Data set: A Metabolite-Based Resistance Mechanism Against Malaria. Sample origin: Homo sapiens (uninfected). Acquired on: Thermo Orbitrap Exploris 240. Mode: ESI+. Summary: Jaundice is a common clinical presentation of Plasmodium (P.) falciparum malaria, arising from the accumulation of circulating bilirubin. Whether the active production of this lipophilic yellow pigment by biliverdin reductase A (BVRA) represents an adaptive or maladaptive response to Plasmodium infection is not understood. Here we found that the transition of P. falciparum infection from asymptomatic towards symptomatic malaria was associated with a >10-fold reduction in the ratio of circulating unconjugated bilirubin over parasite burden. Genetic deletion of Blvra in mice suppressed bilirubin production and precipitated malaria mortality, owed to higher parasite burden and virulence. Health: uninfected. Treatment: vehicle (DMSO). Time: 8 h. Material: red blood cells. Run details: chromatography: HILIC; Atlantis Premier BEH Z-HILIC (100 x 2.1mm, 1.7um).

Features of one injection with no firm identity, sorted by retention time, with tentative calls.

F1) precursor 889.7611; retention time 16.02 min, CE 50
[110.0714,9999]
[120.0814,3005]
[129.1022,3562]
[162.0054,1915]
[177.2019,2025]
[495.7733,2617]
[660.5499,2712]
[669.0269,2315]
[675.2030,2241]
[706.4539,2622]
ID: No confident match or formula. The spectrum may be mixed.

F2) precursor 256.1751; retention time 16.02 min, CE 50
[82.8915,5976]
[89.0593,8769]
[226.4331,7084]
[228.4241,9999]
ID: Best ion formula, uncertain: C10H26NO6+. This ion alone may not settle the call. Much of the strong signal is not assigned to this ion.

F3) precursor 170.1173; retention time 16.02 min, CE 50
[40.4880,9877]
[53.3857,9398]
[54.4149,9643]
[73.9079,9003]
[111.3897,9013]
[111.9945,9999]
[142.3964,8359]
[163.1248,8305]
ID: The ion is C9H16NO2+. Much of the strong signal is not assigned to this ion.

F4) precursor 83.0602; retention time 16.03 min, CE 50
[42.0338,9999] [C2H4N+]
[45.1426,345]
[61.0282,342]
[69.1529,346]
[83.0602,2946] [C4H7N2+ precursor]
ID: The ion is C4H7N2+. A better scan would help confirm this. Estimated probability 0.92.

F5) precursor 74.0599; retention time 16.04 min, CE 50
[46.0651,9999] [C2H8N+]
[56.0495,643] [C3H6N+]
[74.0598,898] [C3H8NO+ precursor]
ID: Tentatively Dimethylformamide, CN(C)C=O (C3H7NO, [M+H]+). Estimated probability 0.53. The spectrum may be mixed.
Chance of each structure for C3H7NO [M+H]+: Dimethylformamide, CN(C)C=O 0.53 | N-Methylacetamide, CNC(C)=O 0.13 | Aminoacetone, CC(=O)CN 0.04 | Propanamide, CCC(N)=O 0.03 | something else 0.27

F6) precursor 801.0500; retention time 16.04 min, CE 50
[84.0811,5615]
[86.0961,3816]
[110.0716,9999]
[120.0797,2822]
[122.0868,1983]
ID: No annotation. The spectrum may be mixed.

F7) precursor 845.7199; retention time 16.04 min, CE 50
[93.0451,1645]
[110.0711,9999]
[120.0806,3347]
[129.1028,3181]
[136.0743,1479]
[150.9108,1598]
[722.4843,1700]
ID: Unassigned. The spectrum may be mixed.

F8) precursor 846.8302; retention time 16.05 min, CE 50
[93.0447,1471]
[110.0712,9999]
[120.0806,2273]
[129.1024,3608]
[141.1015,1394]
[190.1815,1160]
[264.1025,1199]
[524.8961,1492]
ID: Unassigned. The spectrum may be mixed.

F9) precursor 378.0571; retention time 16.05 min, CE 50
[100.0287,3532]
[102.9298,4248]
[144.0132,4121] [CH6NO7+]
[145.9883,9999] [C2H5NNaO3S+]
[187.9931,4543] [C4H2N3O6+]
[208.1808,3632]
[249.0161,5400]
ID: Tentatively Glutathionesulfonic acid, NC(CCC(=O)NC(CS(=O)(=O)O)C(=O)NCC(=O)O)C(=O)O or a related isomer (C10H17N3O9S, [M+Na]+). Estimated probability 0.61.
Chance of each structure for C10H17N3O9S [M+Na]+: Glutathionesulfonic acid, NC(CCC(=O)NC(CS(=O)(=O)O)C(=O)NCC(=O)O)C(=O)O 0.61 | something else 0.39

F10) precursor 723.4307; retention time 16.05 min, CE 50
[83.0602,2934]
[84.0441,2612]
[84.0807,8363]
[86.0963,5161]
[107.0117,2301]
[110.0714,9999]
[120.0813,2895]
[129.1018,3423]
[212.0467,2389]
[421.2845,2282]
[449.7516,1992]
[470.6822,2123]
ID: No confident match or formula. The spectrum may be mixed.

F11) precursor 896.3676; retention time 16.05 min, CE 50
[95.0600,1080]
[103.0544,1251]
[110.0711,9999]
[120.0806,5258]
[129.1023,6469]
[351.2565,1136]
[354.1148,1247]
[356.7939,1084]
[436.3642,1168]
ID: No confident match or formula. The spectrum may be mixed.

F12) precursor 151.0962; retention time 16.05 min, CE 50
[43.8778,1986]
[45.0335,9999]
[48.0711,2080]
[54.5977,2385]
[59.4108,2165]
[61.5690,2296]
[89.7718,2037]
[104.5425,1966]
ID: The ion is C6H15O4+. A better scan would help confirm this. Much of the strong signal is not assigned to this ion.

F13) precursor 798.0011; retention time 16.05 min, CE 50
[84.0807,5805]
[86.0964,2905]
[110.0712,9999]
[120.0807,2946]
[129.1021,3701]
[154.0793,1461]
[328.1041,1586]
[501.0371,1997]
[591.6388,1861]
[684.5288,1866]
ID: Unassigned. The spectrum may be mixed.

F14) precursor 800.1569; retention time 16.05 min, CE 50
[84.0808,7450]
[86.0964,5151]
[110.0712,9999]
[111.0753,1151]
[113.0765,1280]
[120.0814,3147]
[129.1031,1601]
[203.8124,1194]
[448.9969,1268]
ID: Unknown. The spectrum may be mixed.

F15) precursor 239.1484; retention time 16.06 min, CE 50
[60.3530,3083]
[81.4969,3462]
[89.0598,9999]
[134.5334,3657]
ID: The ion is C10H23O6+. A better scan would help confirm this. Much of the strong signal is not assigned to this ion.
